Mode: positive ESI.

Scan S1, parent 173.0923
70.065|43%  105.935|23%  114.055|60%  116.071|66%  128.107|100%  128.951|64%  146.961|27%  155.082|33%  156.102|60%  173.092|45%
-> Ion C7H13N2O3+, likely [M+H]+ of C7H12N2O3; structure open. Class: Carboxylic acids and derivatives. (p = 0.88). Retention time: 0.3 min.
Annotated peaks: 173.092 C7H13N2O3+ precursor; 155.082 C7H11N2O2+ (loss of H2O); 116.071 C5H10NO2+ (loss of C2H3NO); 114.055 C5H8NO2+ (loss of C2H5NO); 70.065 C4H8N+
Possible structures for C7H12N2O3 [M+H]+ (probability): 0.47 Glycyl-L-proline, NCC(=O)N1CCCC1C(=O)O; 0.53 other

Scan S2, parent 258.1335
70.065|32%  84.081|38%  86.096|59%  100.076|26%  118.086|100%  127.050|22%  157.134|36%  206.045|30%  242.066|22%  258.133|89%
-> Ion C12H20NO5+, likely [M+H]+ of C12H19NO5; structure open. This scan alone may not settle the call. (p = 0.90). Retention time: 0.5 min.
Annotated peaks: 258.133 C12H20NO5+ precursor; 118.086 C5H12NO2+; 100.076 C5H10NO+; 86.096 C5H12N+; 84.081 C5H10N+; 70.065 C4H8N+

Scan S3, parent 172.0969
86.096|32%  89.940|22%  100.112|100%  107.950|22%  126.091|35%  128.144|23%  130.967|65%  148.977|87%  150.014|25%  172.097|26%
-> Composition C8H14NO3+; not identified further. Much of the strong signal is not assigned to this ion. Retention time: 0.6 min.

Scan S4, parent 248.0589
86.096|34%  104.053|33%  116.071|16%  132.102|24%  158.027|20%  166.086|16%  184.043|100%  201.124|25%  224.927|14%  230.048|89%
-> Ion C9H14NO5S+, likely [M+H]+ of C9H13NO5S; structure open. Class: Carboxylic acids and derivatives. (p = 0.89). Retention time: 0.6 min.
Annotated peaks: 230.048 C9H12NO4S+ (loss of H2O); 184.043 C8H10NO2S+ (loss of CH2O2 + H2O); 166.086 C9H12NO2+ (loss of H2O3S); 158.027 C6H8NO2S+ (loss of C3H6O3); 132.102 C6H14NO2+; 116.071 C5H10NO2+; 104.053 C4H10NS+; 86.096 C5H12N+
Possible structures for C9H13NO5S [M+H]+ (probability): 0.33 CSCCC(NC(=O)C=CC(=O)O)C(=O)O; 0.04 C=C(C(=O)O)C(=O)NC(CCSC)C(=O)O (in silico); 0.63 other

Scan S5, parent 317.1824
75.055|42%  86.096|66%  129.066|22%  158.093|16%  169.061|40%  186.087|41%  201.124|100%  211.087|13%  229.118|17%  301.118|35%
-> Ion C13H25N4O5+, likely [M+H]+ of C13H24N4O5; structure open. (p = 0.89). Retention time: 0.6 min.
Annotated peaks: 229.118 C10H17N2O4+ (loss of C3H8N2O); 201.124 C9H17N2O3+; 186.087 C7H12N3O3+; 169.061 C7H9N2O3+; 158.093 C6H12N3O2+; 129.066 C5H9N2O2+; 86.096 C5H12N+; 75.055 C2H7N2O+

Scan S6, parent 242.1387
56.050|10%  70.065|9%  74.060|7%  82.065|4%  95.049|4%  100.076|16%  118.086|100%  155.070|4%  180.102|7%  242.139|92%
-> [M+H]+ of C12H19NO4; best candidate, uncertain: 3-[2-(2-methoxyphenoxy)ethylamino]propane-1,2-diol, COc1ccccc1OCCNCC(O)CO. Class: Phenol ethers. (p = 0.62). Retention time: 1.5 min.
Annotated peaks: 242.139 C12H20NO4+ precursor; 180.102 C10H14NO2+ (loss of C2H6O2); 155.070 C8H11O3+ (loss of C4H9NO); 118.086 C5H12NO2+; 100.076 C5H10NO+; 82.065 C5H8N+; 74.060 C3H8NO+; 70.065 C4H8N+; 56.050 C3H6N+
Possible structures for C12H19NO4 [M+H]+ (probability): 0.62 3-[2-(2-methoxyphenoxy)ethylamino]propane-1,2-diol, COc1ccccc1OCCNCC(O)CO; 0.38 other

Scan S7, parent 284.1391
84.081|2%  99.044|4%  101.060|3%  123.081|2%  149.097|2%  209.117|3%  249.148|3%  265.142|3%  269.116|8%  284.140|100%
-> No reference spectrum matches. No confident formula. Fragments with one fitting formula: 149.097 C10H13O+, 123.081 C8H11O+, 101.060 C5H9O2+, 99.044 C5H7O2+, 84.081 C5H10N+. Retention time: 2.4 min.

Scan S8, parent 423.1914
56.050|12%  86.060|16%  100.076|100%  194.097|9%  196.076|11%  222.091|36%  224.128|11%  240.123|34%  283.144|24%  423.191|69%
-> [M+H]+ of C24H26N2O5; a weak lead is COc1cc(O)ccc1OCCNCC(O)COc1cccc2[nH]c3ccccc3c12 or something close to it. Class: Indoles and derivatives. (p = 0.53). Retention time: 3.3 min.
Annotated peaks: 423.191 C24H27N2O5+ precursor; 283.144 C17H19N2O2+; 240.123 C12H18NO4+; 224.128 C12H18NO3+; 222.091 C15H12NO+; 196.076 C13H10NO+; 194.097 C14H12N+; 100.076 C5H10NO+; 86.060 C4H8NO+; 56.050 C3H6N+
Possible structures for C24H26N2O5 [M+H]+ (probability): 0.42 COc1cc(O)ccc1OCCNCC(O)COc1cccc2[nH]c3ccccc3c12; 0.21 COc1ccc(O)cc1OCCNCC(O)COc1cccc2[nH]c3ccccc3c12; 0.04 COc1ccccc1OCCNCC(O)COc1ccc(O)c2[nH]c3ccccc3c12; 0.33 other

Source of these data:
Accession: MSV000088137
